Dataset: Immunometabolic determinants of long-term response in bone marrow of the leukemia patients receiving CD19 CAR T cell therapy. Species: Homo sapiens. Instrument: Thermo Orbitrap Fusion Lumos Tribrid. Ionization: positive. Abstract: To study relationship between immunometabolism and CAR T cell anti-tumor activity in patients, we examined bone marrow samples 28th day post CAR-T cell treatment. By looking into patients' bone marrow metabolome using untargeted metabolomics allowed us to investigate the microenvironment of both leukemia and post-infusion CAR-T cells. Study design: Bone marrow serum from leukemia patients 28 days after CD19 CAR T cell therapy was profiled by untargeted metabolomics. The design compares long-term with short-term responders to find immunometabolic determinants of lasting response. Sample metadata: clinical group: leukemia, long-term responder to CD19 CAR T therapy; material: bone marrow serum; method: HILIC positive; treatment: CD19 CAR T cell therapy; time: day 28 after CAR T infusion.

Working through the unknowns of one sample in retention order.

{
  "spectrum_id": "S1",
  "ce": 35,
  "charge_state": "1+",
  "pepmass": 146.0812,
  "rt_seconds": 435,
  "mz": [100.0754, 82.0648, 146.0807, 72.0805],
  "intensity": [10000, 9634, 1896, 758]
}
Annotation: [M+H]+ of C6H11NO3; best candidate, uncertain: CN1CC(O)CC1C(=O)O. Class: Carboxylic acids and derivatives. Estimated probability 0.63.
Annotated peaks: 146.0807: precursor; 100.0754: C5H10NO+ loss of CH2O2; 82.0648: C5H8N+ loss of CH2O2 + H2O; 72.0805: C4H10N+ loss of C2H2O3
Possible structures for C6H11NO3 [M+H]+ (probability): CN1CC(O)CC1C(=O)O, p=0.63; O=C(O)C1CCC(O)CN1, p=0.07; (4-hydroxy-1-methylpyrrolidin-2-yl) formate, CN1CC(O)CC1OC=O, p=0.04; none of these, p=0.26

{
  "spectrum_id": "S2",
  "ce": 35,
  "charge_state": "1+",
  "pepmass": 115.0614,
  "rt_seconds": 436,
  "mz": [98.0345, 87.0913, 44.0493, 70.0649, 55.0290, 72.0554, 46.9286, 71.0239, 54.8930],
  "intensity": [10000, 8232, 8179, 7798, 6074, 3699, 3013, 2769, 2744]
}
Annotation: Likely formula C3H6N4O ([M+H]+, ion C3H7N4O+). Estimated probability 0.82.
Annotated peaks: 98.0345: C3H4N3O+ loss of NH3; 71.0239: C2H3N2O+ loss of CH4N2; 55.0290: C2H3N2+ loss of CH4N2O; 44.0493: C2H6N+ loss of CHN3O

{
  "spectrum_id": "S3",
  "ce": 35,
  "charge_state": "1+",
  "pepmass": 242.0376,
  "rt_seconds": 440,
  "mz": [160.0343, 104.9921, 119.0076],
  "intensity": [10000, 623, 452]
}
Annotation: Formula candidates: C6H9N3NaO6+, score 0.27. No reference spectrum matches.

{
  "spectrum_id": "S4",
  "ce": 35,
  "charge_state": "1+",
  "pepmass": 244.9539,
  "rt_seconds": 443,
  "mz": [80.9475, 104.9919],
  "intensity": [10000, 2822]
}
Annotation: Reads as salt cluster ion (C4H6O4ClNa4+). Estimated probability 0.97.

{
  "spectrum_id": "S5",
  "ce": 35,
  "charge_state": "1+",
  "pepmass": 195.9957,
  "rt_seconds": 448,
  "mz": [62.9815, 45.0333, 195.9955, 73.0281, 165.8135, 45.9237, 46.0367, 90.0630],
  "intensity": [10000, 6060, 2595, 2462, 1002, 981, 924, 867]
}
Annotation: No formula scored well. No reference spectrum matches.

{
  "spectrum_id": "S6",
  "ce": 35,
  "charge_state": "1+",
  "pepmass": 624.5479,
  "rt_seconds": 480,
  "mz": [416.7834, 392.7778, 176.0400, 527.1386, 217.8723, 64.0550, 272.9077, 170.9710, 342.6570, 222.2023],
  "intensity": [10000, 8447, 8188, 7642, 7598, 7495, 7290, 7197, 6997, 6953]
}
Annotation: Reads as inorganic or metal-containing ion. Estimated probability 0.65.

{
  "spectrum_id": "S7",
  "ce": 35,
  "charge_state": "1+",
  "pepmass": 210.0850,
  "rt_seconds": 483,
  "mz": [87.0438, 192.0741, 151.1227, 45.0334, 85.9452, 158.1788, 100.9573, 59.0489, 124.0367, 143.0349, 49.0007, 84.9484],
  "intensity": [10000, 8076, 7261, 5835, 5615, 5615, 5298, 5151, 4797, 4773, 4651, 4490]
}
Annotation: Ion formula C7H13N3NaO3+; adduct and structure open. Another ion of the same compound would help confirm this.

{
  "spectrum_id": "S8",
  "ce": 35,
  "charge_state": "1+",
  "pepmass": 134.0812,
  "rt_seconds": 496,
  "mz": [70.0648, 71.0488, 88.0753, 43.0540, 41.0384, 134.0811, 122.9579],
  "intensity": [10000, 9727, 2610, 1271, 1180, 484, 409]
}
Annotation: Likely NC(CCCO)C(=O)O (C5H11NO3, [M+H]+). Class: Carboxylic acids and derivatives. Estimated probability 0.73.
Annotated peaks: 134.0811: precursor; 88.0753: C4H10NO+ loss of CH2O2; 71.0488: C4H7O+ loss of CH5NO2; 70.0648: C4H8N+ loss of CH2O2 + H2O; 43.0540: C3H7+ loss of C2H5NO3; 41.0384: C3H5+ loss of C2H7NO3
Possible structures for C5H11NO3 [M+H]+ (probability): NC(CCCO)C(=O)O, p=0.73; none of these, p=0.27

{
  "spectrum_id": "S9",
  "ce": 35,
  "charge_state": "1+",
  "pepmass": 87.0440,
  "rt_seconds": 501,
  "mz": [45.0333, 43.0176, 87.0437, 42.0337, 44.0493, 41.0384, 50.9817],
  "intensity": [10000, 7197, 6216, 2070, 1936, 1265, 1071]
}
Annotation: Ion formula C4H7O2+; adduct and structure open. Estimated probability 0.98.
Annotated peaks: 87.0437: precursor; 45.0333: C2H5O+ loss of C2H2O; 43.0176: C2H3O+ loss of C2H4O; 41.0384: C3H5+ loss of CH2O2
Possible structures for C4H8O3 [M+H-H2O]+ (probability): 3-hydroxybutyric acid, CC(O)CC(=O)O, p=0.22; none of these, p=0.78

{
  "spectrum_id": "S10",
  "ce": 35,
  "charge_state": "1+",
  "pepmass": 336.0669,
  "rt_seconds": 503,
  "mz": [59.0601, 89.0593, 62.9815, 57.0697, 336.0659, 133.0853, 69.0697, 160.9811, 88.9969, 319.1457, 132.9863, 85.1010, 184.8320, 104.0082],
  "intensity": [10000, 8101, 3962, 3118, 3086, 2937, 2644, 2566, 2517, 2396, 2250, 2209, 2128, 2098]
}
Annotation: Losses from the precursor: C8H13NO5 to 132.9863. Low-mass fragments fit 133.0853 C6H13O3+, 89.0593 C4H9O2+, 85.1010 C6H13+, 69.0697 C5H9+, 59.0601 C2H7N2+, 57.0697 C4H9+. Often a marker: 133.0853 (polyethylene glycol unit), 89.0593 (polyethylene glycol unit); isomers are possible. No formula scored well. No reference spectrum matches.

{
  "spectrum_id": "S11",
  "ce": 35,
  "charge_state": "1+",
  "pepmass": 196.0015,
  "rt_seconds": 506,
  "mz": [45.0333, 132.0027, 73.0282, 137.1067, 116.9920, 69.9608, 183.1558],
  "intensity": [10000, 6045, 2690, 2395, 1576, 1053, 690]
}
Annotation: Low-mass fragments fit 73.0282 C3H5O2+, 45.0333 C2H5O+. No formula scored well. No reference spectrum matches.

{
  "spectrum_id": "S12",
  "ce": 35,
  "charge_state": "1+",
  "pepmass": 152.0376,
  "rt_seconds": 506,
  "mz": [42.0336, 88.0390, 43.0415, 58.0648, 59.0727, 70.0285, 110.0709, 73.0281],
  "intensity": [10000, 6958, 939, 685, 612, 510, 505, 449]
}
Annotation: Likely S-Methyl-cysteine sulfoxide, C[S+]([O-])CC(N)C(=O)O (C4H9NO3S, [M+H]+). Class: Carboxylic acids and derivatives. Estimated probability 0.73.
Annotated peaks: 88.0390: C3H6NO2+ loss of CH4OS; 73.0281: C3H5O2+ loss of CH5NOS; 70.0285: C3H4NO+ loss of CH6O2S; 58.0648: C3H8N+ loss of CH2O3S; 42.0336: C2H4N+
Possible structures for C4H9NO3S [M+H]+ (probability): S-Methyl-cysteine sulfoxide, C[S+]([O-])CC(N)C(=O)O, p=0.73; none of these, p=0.27

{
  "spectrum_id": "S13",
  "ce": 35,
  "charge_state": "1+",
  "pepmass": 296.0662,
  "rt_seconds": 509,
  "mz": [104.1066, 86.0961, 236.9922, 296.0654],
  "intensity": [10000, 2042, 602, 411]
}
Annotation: Likely Glycero-3-phosphocholine, C[N+](C)(C)CCOP(=O)([O-])OCC(O)CO (C8H20NO6P, [M+K]+). Estimated probability 0.87.
Annotated peaks: 296.0654: precursor; 236.9922: C5H11KO6P+ loss of C3H9N; 104.1066: C5H14NO+ choline; 86.0961: C5H12N+
Possible structures for C8H20NO6P [M+K]+ (probability): Glycero-3-phosphocholine, C[N+](C)(C)CCOP(=O)([O-])OCC(O)CO, p=0.87; none of these, p=0.13

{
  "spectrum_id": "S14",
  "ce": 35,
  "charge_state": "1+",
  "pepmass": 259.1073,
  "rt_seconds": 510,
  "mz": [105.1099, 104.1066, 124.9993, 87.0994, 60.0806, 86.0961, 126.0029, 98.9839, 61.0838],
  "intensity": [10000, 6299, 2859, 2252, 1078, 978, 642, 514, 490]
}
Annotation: Low-mass fragments fit 104.1066 C5H14NO+, 60.0806 C3H10N+. Often a marker: 104.1066 (choline); isomers are possible. No formula scored well. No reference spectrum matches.

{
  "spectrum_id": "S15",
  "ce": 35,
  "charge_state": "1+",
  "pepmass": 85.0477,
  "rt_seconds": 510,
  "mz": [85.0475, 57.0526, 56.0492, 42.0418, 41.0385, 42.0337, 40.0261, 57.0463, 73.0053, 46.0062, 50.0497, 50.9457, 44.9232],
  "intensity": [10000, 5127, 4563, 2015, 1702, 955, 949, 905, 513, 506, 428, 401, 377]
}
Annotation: Ion formula C4H6NO+; adduct and structure open. The selected precursor is its M+1 isotope peak.

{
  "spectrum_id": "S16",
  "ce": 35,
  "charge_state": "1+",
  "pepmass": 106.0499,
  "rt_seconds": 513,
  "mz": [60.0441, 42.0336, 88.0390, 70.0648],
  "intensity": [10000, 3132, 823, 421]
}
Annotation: Likely SERINE, NC(CO)C(=O)O (C3H7NO3, [M+H]+). Class: Carboxylic acids and derivatives. Estimated probability 0.87.
Annotated peaks: 88.0390: C3H6NO2+ loss of H2O; 60.0441: C2H6NO+ loss of CH2O2; 42.0336: C2H4N+ loss of CH2O2 + H2O
Possible structures for C3H7NO3 [M+H]+ (probability): SERINE, NC(CO)C(=O)O, p=0.87; none of these, p=0.13

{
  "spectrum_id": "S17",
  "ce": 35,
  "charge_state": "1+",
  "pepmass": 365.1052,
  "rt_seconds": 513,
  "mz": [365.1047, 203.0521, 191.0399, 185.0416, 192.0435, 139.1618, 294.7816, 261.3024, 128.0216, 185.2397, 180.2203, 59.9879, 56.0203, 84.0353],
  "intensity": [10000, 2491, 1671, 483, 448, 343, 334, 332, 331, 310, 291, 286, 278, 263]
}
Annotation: Ion formula C12H22NaO11+; adduct and structure open.

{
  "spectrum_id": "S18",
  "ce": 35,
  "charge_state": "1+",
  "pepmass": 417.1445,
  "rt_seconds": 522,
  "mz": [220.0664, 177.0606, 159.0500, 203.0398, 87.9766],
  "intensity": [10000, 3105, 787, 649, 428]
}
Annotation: Formula candidates: C19H26N2NaO5S+, score 0.08. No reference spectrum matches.

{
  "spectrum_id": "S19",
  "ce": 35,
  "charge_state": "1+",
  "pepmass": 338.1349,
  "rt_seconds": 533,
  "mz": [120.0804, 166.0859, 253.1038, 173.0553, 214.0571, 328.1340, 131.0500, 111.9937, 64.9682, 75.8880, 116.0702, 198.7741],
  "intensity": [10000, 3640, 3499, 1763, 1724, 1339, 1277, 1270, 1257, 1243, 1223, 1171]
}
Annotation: Best ion formula, uncertain: C15H20N3O6+. Estimated probability 0.76.
Annotated peaks: 214.0571: C8H10N2O5+•; 173.0553: C6H9N2O4+; 166.0859: C9H12NO2+; 120.0804: C8H10N+; 116.0702: C5H10NO2+
Possible structures for C15H19N3O6 [M+H]+ (probability): Asp-Gly-Phe, NC(CC(=O)O)C(=O)NCC(=O)NC(Cc1ccccc1)C(=O)O, p=0.10; Gly-Asp-Phe, NCC(=O)NC(CC(=O)O)C(=O)NC(Cc1ccccc1)C(=O)O, p=0.06; O=C(CO)NCC(=O)NCC(=O)NC(Cc1ccccc1)C(=O)O, p=0.04; none of these, p=0.80

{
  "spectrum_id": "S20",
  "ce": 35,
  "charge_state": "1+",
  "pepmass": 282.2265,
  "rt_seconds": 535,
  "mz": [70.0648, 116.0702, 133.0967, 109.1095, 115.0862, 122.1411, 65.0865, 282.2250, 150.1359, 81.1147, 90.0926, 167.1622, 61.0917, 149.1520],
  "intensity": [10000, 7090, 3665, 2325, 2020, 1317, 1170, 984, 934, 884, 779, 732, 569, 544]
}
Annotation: Low-mass fragments fit 115.0862 C5H11N2O+, 70.0648 C4H8N+. Often a marker: 70.0648 (proline immonium); isomers are possible. No formula scored well. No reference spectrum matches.

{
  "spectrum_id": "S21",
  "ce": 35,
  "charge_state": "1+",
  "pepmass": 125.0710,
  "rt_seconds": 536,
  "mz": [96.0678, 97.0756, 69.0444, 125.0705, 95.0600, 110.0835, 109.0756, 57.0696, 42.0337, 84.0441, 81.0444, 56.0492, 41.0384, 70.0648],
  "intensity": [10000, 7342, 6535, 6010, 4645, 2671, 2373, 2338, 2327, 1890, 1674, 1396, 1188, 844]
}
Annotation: Likely formula C6H8N2O ([M+H]+, ion C6H9N2O+). Class: Azoles. Estimated probability 0.89. The spectrum may be mixed.
Annotated peaks: 125.0705: precursor; 97.0756: C5H9N2+ loss of CO; 95.0600: C5H7N2+ loss of CH2O; 84.0441: C4H6NO+ loss of C2H3N; 81.0444: C4H5N2+ loss of C2H4O; 70.0648: C4H8N+ loss of C2HNO; 69.0444: C3H5N2+ loss of C3H4O; 57.0696: C4H9+ loss of C2N2O; 56.0492: C3H6N+ loss of C3H3NO; 42.0337: C2H4N+ loss of C4H5NO; 41.0384: C3H5+ loss of C3H4N2O
Possible structures for C6H8N2O [M+H]+ (probability): 2-(3-methylimidazol-4-yl)acetaldehyde, Cn1cncc1CC=O, p=0.09; Cn1cnc(CC=O)c1, p=0.09; 4-methylpyrazine-1-carbaldehyde, CN1C=CN(C=O)C=C1, p=0.03; none of these, p=0.79

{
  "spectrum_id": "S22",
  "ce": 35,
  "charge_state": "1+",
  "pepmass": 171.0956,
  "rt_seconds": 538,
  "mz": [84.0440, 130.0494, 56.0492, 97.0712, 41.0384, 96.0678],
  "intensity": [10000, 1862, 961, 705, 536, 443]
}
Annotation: Ion formula C7H12N3O2+; adduct and structure open. The selected precursor is its M+1 isotope peak. Estimated probability 0.95.

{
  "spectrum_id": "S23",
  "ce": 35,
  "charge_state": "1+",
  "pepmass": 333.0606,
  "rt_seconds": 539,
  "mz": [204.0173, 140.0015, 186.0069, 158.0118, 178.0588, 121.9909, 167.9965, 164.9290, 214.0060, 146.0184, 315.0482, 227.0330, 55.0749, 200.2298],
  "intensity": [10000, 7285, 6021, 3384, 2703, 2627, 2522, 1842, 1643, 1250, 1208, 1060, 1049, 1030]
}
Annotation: Reads as metal adduct ion. A better scan would help confirm this. Estimated probability 0.70.

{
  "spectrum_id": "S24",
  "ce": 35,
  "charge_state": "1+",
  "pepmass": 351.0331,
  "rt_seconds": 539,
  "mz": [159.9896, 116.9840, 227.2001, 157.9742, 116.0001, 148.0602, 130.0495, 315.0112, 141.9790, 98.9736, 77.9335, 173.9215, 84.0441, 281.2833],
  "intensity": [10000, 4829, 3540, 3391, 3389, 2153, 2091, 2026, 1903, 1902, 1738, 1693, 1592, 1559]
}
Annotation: Losses from the precursor: 2 H2O to 315.0112. Low-mass fragments fit 148.0602 C5H10NO4+, 130.0495 C5H8NO3+, 84.0441 C4H6NO+. Often a marker: 84.0441 (glutamate or glutamine fragment); isomers are possible. No formula scored well. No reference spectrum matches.

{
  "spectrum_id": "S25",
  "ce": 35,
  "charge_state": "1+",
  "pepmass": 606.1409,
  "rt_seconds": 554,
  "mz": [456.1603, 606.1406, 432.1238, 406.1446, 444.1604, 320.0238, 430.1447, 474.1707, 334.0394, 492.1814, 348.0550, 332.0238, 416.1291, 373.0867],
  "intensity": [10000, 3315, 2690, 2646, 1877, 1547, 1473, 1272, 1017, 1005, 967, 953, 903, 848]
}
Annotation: Formula candidates: C22H28N3O17+, score 0.23. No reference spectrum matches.

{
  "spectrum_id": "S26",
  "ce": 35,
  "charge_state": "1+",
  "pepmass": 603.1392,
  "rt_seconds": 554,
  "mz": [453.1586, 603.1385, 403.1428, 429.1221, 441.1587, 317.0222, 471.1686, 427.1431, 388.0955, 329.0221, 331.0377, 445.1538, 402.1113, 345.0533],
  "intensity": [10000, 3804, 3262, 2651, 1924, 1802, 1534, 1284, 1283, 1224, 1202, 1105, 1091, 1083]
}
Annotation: No formula scored well. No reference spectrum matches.

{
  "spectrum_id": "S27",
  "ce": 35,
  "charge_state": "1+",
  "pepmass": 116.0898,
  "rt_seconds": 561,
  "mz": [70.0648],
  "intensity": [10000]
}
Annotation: Ion formula C5H11N2O+; adduct and structure open. Class: Carboxylic acids and derivatives. The selected precursor is its M+1 isotope peak. Estimated probability 0.95. The spectrum may be mixed.

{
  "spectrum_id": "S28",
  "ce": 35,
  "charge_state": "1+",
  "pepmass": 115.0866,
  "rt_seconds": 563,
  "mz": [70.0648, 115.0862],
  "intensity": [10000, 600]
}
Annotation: Ion formula C5H11N2O+; adduct and structure open. Class: Carboxylic acids and derivatives. Estimated probability 1.00.
Annotated peaks: 115.0862: precursor; 70.0648: C4H8N+ loss of CH3NO
Possible structures (probability): Ornithine, NCCCC(N)C(=O)O as [M+H-H2O]+, p=0.30; prolinamide, NC(=O)C1CCCN1 as [M+H]+, p=0.08; 3-aminopiperidin-2-one, NC1CCCNC1=O as [M+H]+, p=0.04; none of these, p=0.58

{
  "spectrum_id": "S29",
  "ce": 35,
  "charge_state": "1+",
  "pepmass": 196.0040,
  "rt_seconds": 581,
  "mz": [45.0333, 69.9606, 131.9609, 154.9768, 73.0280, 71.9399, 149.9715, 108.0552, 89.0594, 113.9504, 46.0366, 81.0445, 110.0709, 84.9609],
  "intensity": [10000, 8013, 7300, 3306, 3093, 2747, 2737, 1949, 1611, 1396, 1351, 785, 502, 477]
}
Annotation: Reads as inorganic or metal-containing ion. Estimated probability 0.80. The spectrum may be mixed.
